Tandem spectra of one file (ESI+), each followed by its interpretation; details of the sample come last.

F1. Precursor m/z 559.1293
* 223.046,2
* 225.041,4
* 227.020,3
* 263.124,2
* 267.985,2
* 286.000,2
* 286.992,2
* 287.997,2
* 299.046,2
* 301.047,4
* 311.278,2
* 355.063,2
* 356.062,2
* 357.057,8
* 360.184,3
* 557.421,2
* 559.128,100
Best ion formula, uncertain: C26H25ClN6NaO3S+. This scan alone may not settle the call. Confidence 0.69. tR 373 s.
Ranked candidates for C26H25ClN6O3S [M+Na]+: N#CCCN(C1CCCC1)S(=O)(=O)c1ccc(Nc2ncc3c(n2)-c2ccc(Cl)cc2NC(=O)C3)cc1: 0.08; [C-]#[N+]CCN(C1CCCC1)S(=O)(=O)c1ccc(Nc2ncc3c(n2)-c2ccc(Cl)cc2NC(=O)C3)cc1: 0.03; none of these: 0.89
Peak formulas, by exact mass: m/z 223.046 C6H9ClN6Na+; m/z 356.062 C18H15ClN3OS+; m/z 360.184 C23H24N2O2+•; m/z 559.128 C26H25ClN6NaO3S+ (precursor)

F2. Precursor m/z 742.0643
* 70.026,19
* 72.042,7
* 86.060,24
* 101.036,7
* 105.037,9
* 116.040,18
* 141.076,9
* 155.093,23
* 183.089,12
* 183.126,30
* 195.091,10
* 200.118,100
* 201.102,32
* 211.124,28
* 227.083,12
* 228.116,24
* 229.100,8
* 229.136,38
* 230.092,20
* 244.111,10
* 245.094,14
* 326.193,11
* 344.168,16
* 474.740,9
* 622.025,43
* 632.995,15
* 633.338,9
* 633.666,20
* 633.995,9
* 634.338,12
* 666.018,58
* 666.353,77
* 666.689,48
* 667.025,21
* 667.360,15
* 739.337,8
Small ions: 155.093 C6H11N4O+, 86.060 C4H8NO+. tR 224 s.

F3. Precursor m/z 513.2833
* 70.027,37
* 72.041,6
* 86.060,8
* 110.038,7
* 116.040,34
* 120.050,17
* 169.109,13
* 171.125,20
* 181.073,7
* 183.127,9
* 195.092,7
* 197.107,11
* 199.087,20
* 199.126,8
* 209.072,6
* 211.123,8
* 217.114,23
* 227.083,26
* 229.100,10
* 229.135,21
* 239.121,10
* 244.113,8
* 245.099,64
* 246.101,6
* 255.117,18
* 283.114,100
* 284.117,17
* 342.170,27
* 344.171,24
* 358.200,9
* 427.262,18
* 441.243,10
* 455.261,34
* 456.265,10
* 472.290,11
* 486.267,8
Small ions: 169.109 C7H13N4O+, 86.060 C4H8NO+. tR 199 s.

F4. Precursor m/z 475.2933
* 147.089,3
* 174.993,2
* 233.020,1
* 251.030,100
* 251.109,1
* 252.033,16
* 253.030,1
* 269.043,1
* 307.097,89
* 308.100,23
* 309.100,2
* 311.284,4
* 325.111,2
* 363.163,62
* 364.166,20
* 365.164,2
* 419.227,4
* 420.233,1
Best ion formula, uncertain: C26H35N8O+. Another ion of the same compound would help confirm this. Much of the strong signal is not assigned to this ion. tR 342 s.

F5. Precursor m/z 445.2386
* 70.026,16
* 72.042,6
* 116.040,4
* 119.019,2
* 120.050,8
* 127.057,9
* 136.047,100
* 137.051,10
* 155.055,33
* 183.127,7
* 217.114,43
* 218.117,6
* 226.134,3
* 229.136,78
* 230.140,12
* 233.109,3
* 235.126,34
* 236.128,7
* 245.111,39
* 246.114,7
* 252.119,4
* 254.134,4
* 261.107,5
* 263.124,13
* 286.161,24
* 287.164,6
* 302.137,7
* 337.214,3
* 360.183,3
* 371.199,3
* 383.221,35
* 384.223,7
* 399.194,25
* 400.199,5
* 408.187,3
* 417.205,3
Reads as magnesium adduct ion (MgC17H38N2O8Na+). Confidence 0.53. tR 206 s.

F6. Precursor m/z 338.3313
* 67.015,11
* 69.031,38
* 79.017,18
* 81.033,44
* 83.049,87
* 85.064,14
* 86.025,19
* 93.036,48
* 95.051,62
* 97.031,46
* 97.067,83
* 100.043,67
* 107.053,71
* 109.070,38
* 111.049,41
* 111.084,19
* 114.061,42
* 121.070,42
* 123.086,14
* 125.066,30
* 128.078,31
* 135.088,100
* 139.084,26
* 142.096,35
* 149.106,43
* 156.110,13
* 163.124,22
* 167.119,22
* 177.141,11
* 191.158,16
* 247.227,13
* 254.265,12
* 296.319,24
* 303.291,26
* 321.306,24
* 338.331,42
Small ions: 83.049 C5H7O+. tR 407 s.

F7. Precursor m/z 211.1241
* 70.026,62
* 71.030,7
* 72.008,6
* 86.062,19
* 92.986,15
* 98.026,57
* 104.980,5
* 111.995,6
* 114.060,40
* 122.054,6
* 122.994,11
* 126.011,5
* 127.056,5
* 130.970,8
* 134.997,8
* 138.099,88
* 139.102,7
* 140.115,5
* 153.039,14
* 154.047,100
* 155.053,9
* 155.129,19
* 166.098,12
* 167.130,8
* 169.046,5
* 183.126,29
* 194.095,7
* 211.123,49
No confident match or formula. tR 216 s.

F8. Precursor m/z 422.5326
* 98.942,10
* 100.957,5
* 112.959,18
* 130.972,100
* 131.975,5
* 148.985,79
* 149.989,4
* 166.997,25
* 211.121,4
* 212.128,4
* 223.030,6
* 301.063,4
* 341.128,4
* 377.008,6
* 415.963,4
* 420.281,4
Likely inorganic or metal-containing ion. Confidence 0.80. tR 300 s.

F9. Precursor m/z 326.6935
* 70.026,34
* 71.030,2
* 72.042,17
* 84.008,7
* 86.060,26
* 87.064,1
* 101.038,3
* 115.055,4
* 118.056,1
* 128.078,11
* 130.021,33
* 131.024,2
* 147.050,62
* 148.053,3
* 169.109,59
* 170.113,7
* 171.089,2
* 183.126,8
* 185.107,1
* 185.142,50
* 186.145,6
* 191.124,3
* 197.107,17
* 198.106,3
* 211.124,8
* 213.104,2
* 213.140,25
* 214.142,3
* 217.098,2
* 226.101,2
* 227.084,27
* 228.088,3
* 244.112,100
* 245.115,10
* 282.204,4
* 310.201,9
Small ions: 86.060 C4H8NO+, 84.008 C3H2NO2+. tR 169 s.

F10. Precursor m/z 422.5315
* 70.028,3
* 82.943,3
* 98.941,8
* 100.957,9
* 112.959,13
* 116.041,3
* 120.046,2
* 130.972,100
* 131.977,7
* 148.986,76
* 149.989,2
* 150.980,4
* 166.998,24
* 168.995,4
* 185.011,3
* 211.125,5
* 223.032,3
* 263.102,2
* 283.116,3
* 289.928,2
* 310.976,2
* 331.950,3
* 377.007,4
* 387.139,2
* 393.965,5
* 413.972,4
Likely inorganic or metal-containing ion. Confidence 0.80. tR 227 s.

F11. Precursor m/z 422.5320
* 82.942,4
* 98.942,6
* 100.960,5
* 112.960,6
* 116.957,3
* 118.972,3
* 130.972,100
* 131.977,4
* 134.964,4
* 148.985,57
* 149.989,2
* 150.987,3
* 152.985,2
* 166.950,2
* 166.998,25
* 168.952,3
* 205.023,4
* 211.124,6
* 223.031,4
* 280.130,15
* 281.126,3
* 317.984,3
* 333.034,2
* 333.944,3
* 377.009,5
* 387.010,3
Likely inorganic or metal-containing ion. Confidence 0.80. tR 269 s.

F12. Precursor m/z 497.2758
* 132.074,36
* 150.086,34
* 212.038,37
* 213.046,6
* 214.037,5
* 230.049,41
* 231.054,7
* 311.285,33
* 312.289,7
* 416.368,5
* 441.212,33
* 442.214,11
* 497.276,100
Best ion formula, uncertain: C26H34N8NaO+. This scan alone may not settle the call. tR 342 s.

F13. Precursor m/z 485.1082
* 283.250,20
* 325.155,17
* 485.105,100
Likely siloxane background ion. This scan alone may not settle the call. Confidence 0.93. tR 348 s.

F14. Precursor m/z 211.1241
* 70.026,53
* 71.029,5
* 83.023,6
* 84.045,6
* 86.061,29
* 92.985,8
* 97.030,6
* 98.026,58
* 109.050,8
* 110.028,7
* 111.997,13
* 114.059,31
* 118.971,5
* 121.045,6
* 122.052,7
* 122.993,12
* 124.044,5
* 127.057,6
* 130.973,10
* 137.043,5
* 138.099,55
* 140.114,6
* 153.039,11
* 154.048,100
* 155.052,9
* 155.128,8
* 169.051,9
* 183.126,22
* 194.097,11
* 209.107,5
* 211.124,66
Precursor loses NH3 to 194.097. tR 255 s.

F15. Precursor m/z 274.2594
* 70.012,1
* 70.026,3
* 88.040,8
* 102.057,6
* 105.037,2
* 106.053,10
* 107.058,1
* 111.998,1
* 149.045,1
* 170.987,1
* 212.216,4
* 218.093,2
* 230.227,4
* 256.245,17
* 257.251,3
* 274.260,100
Unknown. tR 253 s.

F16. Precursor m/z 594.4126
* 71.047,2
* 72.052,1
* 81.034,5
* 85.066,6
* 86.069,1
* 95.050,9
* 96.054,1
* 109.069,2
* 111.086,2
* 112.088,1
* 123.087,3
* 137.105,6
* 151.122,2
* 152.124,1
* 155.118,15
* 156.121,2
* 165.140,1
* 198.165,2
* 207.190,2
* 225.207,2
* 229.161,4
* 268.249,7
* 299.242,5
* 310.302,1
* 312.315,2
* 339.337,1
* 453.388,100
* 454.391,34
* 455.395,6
Composition C30H61NO8P+; not identified further. tR 381 s.

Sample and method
Sample origin: Bacillus sp.
Acquired on: impact HD
Sample: setting: human skin isolate; medium: TSB; material: culture extract of skin isolate; extract: SPE HLB, 100% MeOH elution
Study: Human Skin Microbiome Isolates
Repository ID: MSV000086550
